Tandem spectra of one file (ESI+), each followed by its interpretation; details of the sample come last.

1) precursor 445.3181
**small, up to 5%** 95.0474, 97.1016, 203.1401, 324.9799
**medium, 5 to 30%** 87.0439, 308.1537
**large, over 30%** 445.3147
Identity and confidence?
Likely formula C22H46O7 ([M+Na]+, ion C22H46NaO7+). This ion alone may not settle the call. It comes off at 633 s.
Annotated peaks: 87.0439: C4H7O2+; 95.0474: C4H8NaO+; 97.1016: C7H13+; 445.3147: C22H46NaO7+ (precursor)

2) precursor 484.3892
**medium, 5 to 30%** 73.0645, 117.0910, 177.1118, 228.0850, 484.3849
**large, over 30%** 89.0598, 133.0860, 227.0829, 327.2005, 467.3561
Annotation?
Tentatively CCCCCCCCCCOCCOCCOCCOCCOCCOCCOCCO or a related isomer (C24H50O8, [M+NH4]+). It comes off at 653 s.
Annotated peaks: 73.0645: C4H9O+; 89.0598: C4H9O2+; 117.0910: C6H13O2+; 133.0860: C6H13O3+; 177.1118: C8H17O4+; 327.2005: C14H31O8+; 467.3561: C24H51O8+ (loss of NH3); 484.3849: C24H54NO8+ (precursor)
Possible structures for C24H50O8 [M+NH4]+ (probability): CCCCCCCCCCOCCOCCOCCOCCOCCOCCOCCO 46%; CCCCCC(CCC)COCCOCCOCCOCCOCCOCCOCCO 6%; CC(C)CCCCCCCOCCOCCOCCOCCOCCOCCOCCO 3%; something else 45%

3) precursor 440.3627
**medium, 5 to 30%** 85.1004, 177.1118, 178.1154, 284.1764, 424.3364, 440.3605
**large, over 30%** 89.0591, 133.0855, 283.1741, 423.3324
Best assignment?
Tentatively CCCCCCCCCCOCCOCCOCCOCCOCCOCCO or a related isomer (C22H46O7, [M+NH4]+). It comes off at 680 s.
Annotated peaks: 85.1004: C6H13+; 89.0591: C4H9O2+; 133.0855: C6H13O3+; 177.1118: C8H17O4+; 283.1741: C12H27O7+; 423.3324: C22H47O7+ (loss of NH3); 440.3605: C22H50NO7+ (precursor)
Possible structures for C22H46O7 [M+NH4]+ (probability): CCCCCCCCCCOCCOCCOCCOCCOCCOCCO 42%; CCCCCCCCC(C)OCCOCCOCCOCCOCCOCCO (in silico) 5%; CCCCCC(CCC)COCCOCCOCCOCCOCCOCCO 5%; something else 48%

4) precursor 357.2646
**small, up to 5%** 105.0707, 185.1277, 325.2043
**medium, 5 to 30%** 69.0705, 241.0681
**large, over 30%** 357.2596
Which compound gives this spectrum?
Ion formula probably C18H38NaO5+. This ion alone may not settle the call. It comes off at 639 s.

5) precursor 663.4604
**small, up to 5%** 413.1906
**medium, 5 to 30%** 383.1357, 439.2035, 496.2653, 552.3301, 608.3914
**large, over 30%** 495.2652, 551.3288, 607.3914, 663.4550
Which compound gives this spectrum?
[M+H]+ of C42H63O4P, probably Tris(2,4-di-tert-butylphenyl)phosphate, CC(C)(C)c1ccc(OP(=O)(Oc2ccc(C(C)(C)C)cc2C(C)(C)C)Oc2ccc(C(C)(C)C)cc2C(C)(C)C)c(C(C)(C)C)c1. It comes off at 663 s.
Annotated peaks: 439.2035: C26H32O4P+; 495.2652: C30H40O4P+; 551.3288: C34H48O4P+; 607.3914: C38H56O4P+ (loss of C4H8); 663.4550: C42H64O4P+ (precursor)
Possible structures for C42H63O4P [M+H]+ (probability): Tris(2,4-di-tert-butylphenyl)phosphate, CC(C)(C)c1ccc(OP(=O)(Oc2ccc(C(C)(C)C)cc2C(C)(C)C)Oc2ccc(C(C)(C)C)cc2C(C)(C)C)c(C(C)(C)C)c1 87%; something else 13%

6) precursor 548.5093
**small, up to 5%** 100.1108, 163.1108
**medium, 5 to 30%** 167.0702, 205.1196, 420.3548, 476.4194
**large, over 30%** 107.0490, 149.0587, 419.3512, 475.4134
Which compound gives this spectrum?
Likely Irganox 1076, CCCCCCCCCCCCCCCCCCOC(=O)CCc1cc(C(C)(C)C)c(O)c(C(C)(C)C)c1 or a close isomer (C35H62O3, [M+NH4]+). It comes off at 664 s.
Annotated peaks: 107.0490: C7H7O+; 149.0587: C9H9O2+; 163.1108: C11H15O+; 167.0702: C9H11O3+; 419.3512: C27H47O3+; 475.4134: C31H55O3+ (loss of C4H11N)
Possible structures for C35H62O3 [M+NH4]+ (probability): Irganox 1076, CCCCCCCCCCCCCCCCCCOC(=O)CCc1cc(C(C)(C)C)c(O)c(C(C)(C)C)c1 71%; octadecyl 3-(2,3-ditert-butyl-4-hydroxyphenyl)propanoate, CCCCCCCCCCCCCCCCCCOC(=O)CCc1ccc(O)c(C(C)(C)C)c1C(C)(C)C 5%; something else 24%

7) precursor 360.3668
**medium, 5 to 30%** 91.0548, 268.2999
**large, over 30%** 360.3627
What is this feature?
Cetalkonium, CCCCCCCCCCCCCCCC[N+](C)(C)Cc1ccccc1 or a close isomer (C25H46N, [M]+). Class: Benzene and substituted derivatives. It comes off at 638 s.
Annotated peaks: 91.0548: C7H7+; 268.2999: C18H38N+ (loss of C7H8); 360.3627: C25H46N+ (precursor)
Possible structures for C25H46N [M]+ (probability): Cetalkonium, CCCCCCCCCCCCCCCC[N+](C)(C)Cc1ccccc1 47%; something else 53%

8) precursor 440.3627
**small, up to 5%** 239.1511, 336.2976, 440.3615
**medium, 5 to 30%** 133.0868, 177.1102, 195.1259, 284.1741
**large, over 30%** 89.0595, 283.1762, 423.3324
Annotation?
Tentatively CCCCCCCCCCOCCOCCOCCOCCOCCOCCO or a related isomer (C22H46O7, [M+NH4]+). It comes off at 647 s.
Annotated peaks: 89.0595: C4H9O2+; 133.0868: C6H13O3+; 283.1762: C12H27O7+; 423.3324: C22H47O7+ (loss of NH3); 440.3615: C22H50NO7+ (precursor)
Possible structures for C22H46O7 [M+NH4]+ (probability): CCCCCCCCCCOCCOCCOCCOCCOCCOCCO 42%; CCCCCCCCC(C)OCCOCCOCCOCCOCCOCCO (in silico) 5%; CCCCCC(CCC)COCCOCCOCCOCCOCCOCCO 5%; something else 48%

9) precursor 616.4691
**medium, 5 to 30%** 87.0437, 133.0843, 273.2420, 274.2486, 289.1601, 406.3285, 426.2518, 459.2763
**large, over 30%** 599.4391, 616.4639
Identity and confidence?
Likely formula C30H62O11 ([M+NH4]+, ion C30H66NO11+). This scan alone may not settle the call. It comes off at 661 s.
Annotated peaks: 87.0437: C4H7O2+; 273.2420: C16H33O3+; 599.4391: C30H63O11+ (loss of NH3); 616.4639: C30H66NO11+ (precursor)
Possible structures for C30H62O11 [M+NH4]+ (probability): CCCCCCCCCCOCCOCCOCCOCCOCCOCCOCCOCCOCCOCCO 43%; CCCCCCC(CCC)OCCOCCOCCOCCOCCOCCOCCOCCOCCOCCO 3%; CCCCCCCCC(C)OCCOCCOCCOCCOCCOCCOCCOCCOCCOCCO (in silico) 3%; something else 51%

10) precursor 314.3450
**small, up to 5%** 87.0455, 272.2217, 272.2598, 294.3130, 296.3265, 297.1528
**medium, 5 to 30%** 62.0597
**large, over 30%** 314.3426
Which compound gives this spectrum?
Composition C20H44NO+; not identified further. It comes off at 634 s.

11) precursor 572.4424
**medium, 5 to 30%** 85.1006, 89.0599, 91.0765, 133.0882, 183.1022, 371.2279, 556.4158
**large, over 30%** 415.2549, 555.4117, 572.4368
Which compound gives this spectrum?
Ion formula probably C28H62NO10+. This scan alone may not settle the call. It comes off at 655 s.
Annotated peaks: 85.1006: C6H13+; 89.0599: C4H9O2+; 183.1022: C10H15O3+; 371.2279: C16H35O9+; 415.2549: C18H39O10+; 555.4117: C28H59O10+ (loss of NH3); 572.4368: C28H62NO10+ (precursor)

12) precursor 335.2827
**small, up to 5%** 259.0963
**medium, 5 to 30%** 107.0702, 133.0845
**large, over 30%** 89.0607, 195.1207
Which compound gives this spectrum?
Likely formula C18H38O5 ([M+H]+, ion C18H39O5+). It comes off at 664 s.
Annotated peaks: 107.0702: C4H11O3+
Possible structures for C18H38O5 [M+H]+ (probability): 2-[2-[2-(2-decoxyethoxy)ethoxy]ethoxy]ethanol, CCCCCCCCCCOCCOCCOCCOCCO 45%; 2-[2-[2-[2-(2-methylnonoxy)ethoxy]ethoxy]ethoxy]ethanol, CCCCCCCC(C)COCCOCCOCCOCCO 4%; something else 51%

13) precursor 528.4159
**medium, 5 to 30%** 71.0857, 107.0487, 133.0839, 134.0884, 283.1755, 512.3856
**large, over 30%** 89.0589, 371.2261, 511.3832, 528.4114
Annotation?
Tentatively CCCCCCCCCCOCCOCCOCCOCCOCCOCCOCCOCCO or a related isomer (C26H54O9, [M+NH4]+). It comes off at 666 s.
Annotated peaks: 71.0857: C5H11+; 89.0589: C4H9O2+; 107.0487: C7H7O+; 283.1755: C12H27O7+; 371.2261: C16H35O9+; 511.3832: C26H55O9+ (loss of NH3); 528.4114: C26H58NO9+ (precursor)
Possible structures for C26H54O9 [M+NH4]+ (probability): CCCCCCCCCCOCCOCCOCCOCCOCCOCCOCCOCCO 54%; CC(C)CCCCCCCOCCOCCOCCOCCOCCOCCOCCOCCO 4%; something else 42%

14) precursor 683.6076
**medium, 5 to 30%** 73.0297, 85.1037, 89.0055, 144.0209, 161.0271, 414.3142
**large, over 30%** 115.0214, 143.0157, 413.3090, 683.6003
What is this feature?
Tentatively octadecyl 3-(3-octadecoxy-3-oxopropyl)sulfanylpropanoate, CCCCCCCCCCCCCCCCCCOC(=O)CCSCCC(=O)OCCCCCCCCCCCCCCCCCC or a related isomer (C42H82O4S, [M+H]+). It comes off at 645 s.
Annotated peaks: 89.0055: C3H5OS+; 115.0214: C5H7OS+; 143.0157: C6H7O2S+; 161.0271: C6H9O3S+; 413.3090: C24H45O3S+; 683.6003: C42H83O4S+ (precursor)
Possible structures for C42H82O4S [M+H]+ (probability): octadecyl 3-(3-octadecoxy-3-oxopropyl)sulfanylpropanoate, CCCCCCCCCCCCCCCCCCOC(=O)CCSCCC(=O)OCCCCCCCCCCCCCCCCCC 61%; something else 39%

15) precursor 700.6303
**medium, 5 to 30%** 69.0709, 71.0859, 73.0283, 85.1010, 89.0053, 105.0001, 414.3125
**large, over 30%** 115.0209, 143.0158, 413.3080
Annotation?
Ion formula probably C42H86NO4S+. It comes off at 661 s.
Annotated peaks: 71.0859: C5H11+; 73.0283: C3H5O2+; 85.1010: C6H13+; 89.0053: C3H5OS+; 105.0001: C3H5O2S+; 115.0209: C5H7OS+; 143.0158: C6H7O2S+
Possible structures for C42H82O4S [M+NH4]+ (probability): octadecyl 3-(3-octadecoxy-3-oxopropyl)sulfanylpropanoate, CCCCCCCCCCCCCCCCCCOC(=O)CCSCCC(=O)OCCCCCCCCCCCCCCCCCC 30%; CC(C)CCCCCCCCCCCCCCCOC(=O)CCSCCC(=O)OCCCCCCCCCCCCCCCC(C)C 6%; something else 64%

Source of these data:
MS platform: 6560 Q-TOF LC/MS
Preparation in this study: Lipid extraction of zebrafish liver; LC-MS/MS on an Agilent 6560 ion mobility Q-TOF, MS2 acquisition of pooled QC samples.
Study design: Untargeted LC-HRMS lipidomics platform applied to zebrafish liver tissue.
Sample: run type: pooled QC
Study: Lipidomics of zebrafish liver tissues
